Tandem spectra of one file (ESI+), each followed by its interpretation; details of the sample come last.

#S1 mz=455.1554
<8% at m/z 113.0235 [C5H5O3+] 350.2877.
8-33% at m/z 149.0235 [C8H5O3+] 163.0392 [C9H7O3+] 255.0855 [C12H15O6+] 393.1193.
>33% at m/z 157.0498 [C7H9O4+] 193.0498 [C10H9O4+] 207.0655 [C11H11O4+] 281.1024 [C14H17O6+].
Call: Tentative composition C21H27O11+. Elutes at 12.0 min.

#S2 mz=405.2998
<8% at m/z 121.1012 [C9H13+].
8-33% at m/z 95.0871 163.1483 [C12H19+] 177.1276 [C12H17O+] 181.1590 [C12H21O+] 191.1068 [C12H15O2+] 203.1431 [C14H19O+] 345.2791 [C23H37O2+ (C2H4O2 lost)].
>33% at m/z 289.2164 [C19H29O2+] 373.2742 [C24H37O3+ (CH4O lost)].
Call: Likely formula C25H40O4 ([M+H]+, ion C25H41O4+). Elutes at 21.8 min.

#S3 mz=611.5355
<8% at m/z 116.0704 [C5H10NO2+] 173.0919 [C7H13N2O3+] 319.2741 [C20H35N2O+] 337.2840 [C20H37N2O2+].
8-33% at m/z 130.0862 [C6H12NO2+] 351.3007 [C21H39N2O2+] 369.3114 [C21H41N2O3+].
>33% at m/z 70.0649 [C4H8N+] 115.0865 [C5H11N2O+] 352.2844 [C21H38NO3+].
Call: Tentatively 5-amino-2-(7-octadecanoyloxytridecanoylamino)pentanoic acid, CCCCCCCCCCCCCCCCCC(=O)OC(CCCCCC)CCCCCC(=O)NC(CCCN)C(=O)O or a related isomer (C36H70N2O5, [M+H]+). Likely class: Carboxylic acids and derivatives. Elutes at 20.2 min.

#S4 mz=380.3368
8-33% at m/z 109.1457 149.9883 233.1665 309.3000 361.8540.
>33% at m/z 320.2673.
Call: Tentative composition C20H46NO5+. This ion alone may not settle the call. Elutes at 19.9 min.

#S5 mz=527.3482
>33% at m/z 133.0653 [C9H9O+] 150.0916 [C9H12NO+] 178.1227 [C11H16NO+] 196.1327 [C11H18NO2+] 250.1796 [C15H24NO2+] 300.2327 [C20H30NO+] 318.2426 [C20H32NO2+] 450.3003 [C29H40NO3+ (C2H7NO2 lost)] 495.3254 509.3519.
Call: Composition C31H47N2O5+; not identified further. Elutes at 10.3 min.

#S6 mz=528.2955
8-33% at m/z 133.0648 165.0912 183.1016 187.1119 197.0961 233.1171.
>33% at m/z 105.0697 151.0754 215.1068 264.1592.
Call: Candidate ion formulas, none certain: C30H42NO7+ 0.88. Assuming C30H42NO7+: fragment formulas: 264.1592 C15H22NO3+, 233.1171 C14H17O3+, 215.1068 C14H15O2+, 197.0961 C14H13O+, 187.1119 C13H15O+, 183.1016 C10H15O3+, 165.0912 C10H13O2+, 151.0754 C9H11O2+, 133.0648 C9H9O+, 105.0697 C8H9+. Elutes at 17.5 min.

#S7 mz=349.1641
8-33% at m/z 205.0861 [C12H13O3+] 243.1379 [C16H19O2+] 253.1212 271.1331 [C17H19O3+ (C2H6O3 lost)].
>33% at m/z 191.0703 [C11H11O3+] 247.1323 [C15H19O3+] 275.1271 [C16H19O4+ (C3H6O2 lost)] 289.1434 [C17H21O4+ (C2H4O2 lost)] 317.1378 [C18H21O5+ (CH4O lost)] 349.1653 [C19H25O6+ precursor].
Call: Tentative composition C19H25O6+. Elutes at 14.3 min.

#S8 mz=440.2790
<8% at m/z 154.0898 174.1308 183.1202 192.1384 [C12H18NO+] 236.1665 288.1960 [C18H26NO2+] 289.2010 422.2699 [C27H36NO3+ (H2O lost)].
>33% at m/z 408.2303 [C26H32O4+•] 440.2797 [C27H38NO4+ precursor].
Call: Tentative composition C27H38NO4+. Elutes at 9.5 min.

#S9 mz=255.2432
<8% at m/z 57.0696 195.1162 199.1117 213.1276 227.1436 237.1270.
8-33% at m/z 156.1381 [C9H18NO+ (C6H13N lost)] 255.2429 [C15H31N2O+ precursor].
>33% at m/z 130.1589 [C8H20N+].
Call: Likely formula C15H30N2O ([M+H]+, ion C15H31N2O+). This scan alone may not settle the call. Elutes at 18.5 min.
Possible structures for C15H30N2O [M+H]+ (probability): 1,1-dibutyl-3-cyclohexylurea, CCCCN(CCCC)C(=O)NC1CCCCC1 (7%); 3-cyclohexyl-1,1-bis(2-methylpropyl)urea, CC(C)CN(CC(C)C)C(=O)NC1CCCCC1 (4%); 1-cyclohexyl-3-octylurea, CCCCCCCCNC(=O)NC1CCCCC1 (3%); other (86%)

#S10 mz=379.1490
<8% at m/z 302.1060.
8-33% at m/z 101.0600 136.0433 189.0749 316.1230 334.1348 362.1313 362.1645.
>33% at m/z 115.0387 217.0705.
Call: Low-mass fragments fit 115.0387 C5H7O3+, 101.0600 C5H9O2+. Elutes at 3.1 min.

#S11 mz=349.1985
<8% at m/z 119.0852 [C9H11+] 133.1004 [C10H13+] 135.0797 [C9H11O+] 145.1011 [C11H13+] 161.0957 [C11H13O+] 189.1265 [C13H17O+] 215.1051 [C12H16NaO2+] 215.1426 [C15H19O+] 289.1819.
>33% at m/z 349.1988 [C18H30NaO5+ precursor].
Call: Tentative composition C18H30NaO5+. Elutes at 17.7 min.

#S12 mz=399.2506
<8% at m/z 81.0699 [C6H9+] 95.0856 [C7H11+] 109.1012 [C8H13+] 133.1015 [C10H13+] 135.1169 [C10H15+] 145.1018 [C11H13+] 159.1164 [C12H15+] 239.1825.
>33% at m/z 399.2489 [C23H36NaO4+ precursor].
Call: Tentative composition C23H36NaO4+. Elutes at 21.5 min.

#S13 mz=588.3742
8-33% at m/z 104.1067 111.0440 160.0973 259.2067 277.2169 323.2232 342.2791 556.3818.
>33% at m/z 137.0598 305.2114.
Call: Low-mass fragments fit 137.0598 C8H9O2+, 111.0440 C6H7O2+, 104.1067 C5H14NO+. Commonly read as 104.1067 (choline), though other structures fit. Elutes at 12.9 min.

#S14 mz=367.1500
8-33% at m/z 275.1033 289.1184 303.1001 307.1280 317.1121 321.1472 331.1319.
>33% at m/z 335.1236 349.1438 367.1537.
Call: Neutral losses: CH4O to 335.1236, C2H4O2 to 307.1280. Elutes at 3.6 min.

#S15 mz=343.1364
<8% at m/z 255.0827 283.1019 297.1491 325.1476.
8-33% at m/z 129.0521 [C4H10NaO3+].
>33% at m/z 227.0525 [C8H12NaO6+] 343.1353 [C14H24NaO8+ precursor].
Call: Likely formula C14H24O8 ([M+Na]+, ion C14H24NaO8+). This ion alone may not settle the call. Elutes at 6.3 min.

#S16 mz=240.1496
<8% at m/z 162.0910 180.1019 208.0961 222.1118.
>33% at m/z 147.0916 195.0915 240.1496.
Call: Neutral losses: C2H7N to 195.0915. Candidate ion formulas, none certain: C15H18N3+ 0.85. If right, neutral C15H17N3, [M+H]+. Assuming C15H18N3+: assigned ions: 195.0915 C13H11N2+, 147.0916 C9H11N2+. Elutes at 6.4 min.

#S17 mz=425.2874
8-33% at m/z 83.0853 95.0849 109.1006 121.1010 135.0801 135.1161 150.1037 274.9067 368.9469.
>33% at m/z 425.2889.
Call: Low-mass fragments fit 135.0801 C9H11O+, 121.1010 C9H13+, 109.1006 C8H13+, 83.0853 C6H11+. Elutes at 21.0 min.

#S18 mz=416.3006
<8% at m/z 148.0597 [C5H10NO4+] 408.0035.
>33% at m/z 102.0548 [C4H8NO2+] 162.0762 [C6H12NO4+].
Call: Tentative composition C22H42NO6+. Likely class: Carboxylic acids and derivatives. Elutes at 18.1 min.
Possible structures for C22H41NO6 [M+H]+ (probability): COC(=O)C(CCC(=O)O)NC(=O)CCCCCCCCCCCCCCCO (13%); other (87%)

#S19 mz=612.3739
>33% at m/z 95.0855 [C7H11+] 96.0443 [C5H6NO+] 107.0857 [C8H11+] 109.1011 [C8H13+] 119.0855 [C9H11+] 121.1011 [C9H13+] 155.0702 [C8H11O3+] 165.0912 [C10H13O2+] 212.1289 [C11H18NO3+] 286.1652 [C14H24NO5+].
Call: Tentative composition C32H54NO10+. Elutes at 13.1 min.

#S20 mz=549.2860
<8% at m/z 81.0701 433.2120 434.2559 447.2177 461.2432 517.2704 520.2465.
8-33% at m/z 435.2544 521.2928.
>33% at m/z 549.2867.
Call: Tentative composition C34H37N4O3+. Elutes at 22.3 min.

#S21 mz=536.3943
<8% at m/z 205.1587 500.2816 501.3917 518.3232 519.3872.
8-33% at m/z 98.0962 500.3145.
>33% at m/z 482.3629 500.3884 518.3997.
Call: Composition C31H54NO6+; not identified further. This scan alone may not settle the call. Some main peaks are unassigned, so the spectrum may be mixed. Elutes at 14.2 min.

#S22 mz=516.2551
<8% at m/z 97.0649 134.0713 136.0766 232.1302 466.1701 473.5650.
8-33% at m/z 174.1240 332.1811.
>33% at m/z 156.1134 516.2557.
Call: Low-mass fragments fit 174.1240 C7H16N3O2+, 156.1134 C7H14N3O+, 134.0713 C7H8N3+, 97.0649 C6H9O+. Candidate ion formulas, none certain: C23H38N3O10+ 0.19. Elutes at 3.8 min.

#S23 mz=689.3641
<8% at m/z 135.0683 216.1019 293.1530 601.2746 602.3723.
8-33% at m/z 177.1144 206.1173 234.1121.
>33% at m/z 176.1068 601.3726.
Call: Candidate ion formulas, none certain: C36H53N2O11+ 0.27. Elutes at 9.0 min.

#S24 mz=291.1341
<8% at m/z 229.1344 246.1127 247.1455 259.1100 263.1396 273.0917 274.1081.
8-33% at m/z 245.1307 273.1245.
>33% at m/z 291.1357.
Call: Neutral losses: NH3 to 274.1081, H2O to 273.1245, CO to 263.1396, CH3NO to 246.1127. Elutes at 3.1 min.

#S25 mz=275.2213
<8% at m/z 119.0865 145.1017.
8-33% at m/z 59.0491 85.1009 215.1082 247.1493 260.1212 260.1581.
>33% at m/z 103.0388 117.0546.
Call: Low-mass fragments fit 117.0546 C5H9O3+, 103.0388 C4H7O3+, 85.1009 C6H13+, 59.0491 C3H7O+. Candidate ion formulas, none certain: C15H31O4+ 0.33. Elutes at 19.9 min.

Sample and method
Source given for the study: environmental samples
Instrument: Q Exactive
Study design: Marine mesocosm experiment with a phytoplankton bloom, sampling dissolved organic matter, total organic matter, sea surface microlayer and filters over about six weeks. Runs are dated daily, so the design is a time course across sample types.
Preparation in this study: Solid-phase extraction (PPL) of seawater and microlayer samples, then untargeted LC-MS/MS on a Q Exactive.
Setting: seaspray mesocosm
Material: total organic matter
Extract: solid-phase extraction (PPL)
Data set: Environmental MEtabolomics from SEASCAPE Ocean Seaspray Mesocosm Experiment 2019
